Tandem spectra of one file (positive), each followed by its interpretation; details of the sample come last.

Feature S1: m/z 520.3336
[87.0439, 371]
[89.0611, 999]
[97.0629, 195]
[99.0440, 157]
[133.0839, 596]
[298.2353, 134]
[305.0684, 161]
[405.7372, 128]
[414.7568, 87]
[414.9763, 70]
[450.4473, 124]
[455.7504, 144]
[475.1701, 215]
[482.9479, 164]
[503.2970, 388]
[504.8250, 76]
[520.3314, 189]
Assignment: Ion formula C22H50NO12+; adduct and structure open. RT = 1.3 min

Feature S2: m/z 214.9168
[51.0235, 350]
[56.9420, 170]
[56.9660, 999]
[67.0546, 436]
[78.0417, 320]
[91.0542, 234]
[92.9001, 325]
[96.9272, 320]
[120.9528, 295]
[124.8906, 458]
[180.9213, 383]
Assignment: Reads as inorganic or metal-containing ion. (p = 0.65). RT = 1.3 min

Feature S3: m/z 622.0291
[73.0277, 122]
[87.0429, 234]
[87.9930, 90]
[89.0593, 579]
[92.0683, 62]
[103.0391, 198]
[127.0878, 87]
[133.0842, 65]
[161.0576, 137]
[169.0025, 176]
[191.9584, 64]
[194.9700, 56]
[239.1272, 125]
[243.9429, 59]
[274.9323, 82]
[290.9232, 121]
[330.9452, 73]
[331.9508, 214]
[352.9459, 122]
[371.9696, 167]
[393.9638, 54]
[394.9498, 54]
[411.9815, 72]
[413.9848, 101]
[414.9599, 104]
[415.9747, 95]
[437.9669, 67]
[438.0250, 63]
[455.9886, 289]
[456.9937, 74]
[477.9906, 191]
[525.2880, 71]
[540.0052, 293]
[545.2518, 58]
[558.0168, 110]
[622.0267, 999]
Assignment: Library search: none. No formula scored well. By mass alone: 103.0391 C4H7O3+, 89.0593 C4H9O2+, 73.0277 C3H5O2+. Possible markers: 89.0593 (polyethylene glycol unit). RT = 1.1 min

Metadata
Instrument: 6545 Q-TOF LC/MS
Method: Agilent 6545 Q-TOF LC/MS
Run type: blank
Data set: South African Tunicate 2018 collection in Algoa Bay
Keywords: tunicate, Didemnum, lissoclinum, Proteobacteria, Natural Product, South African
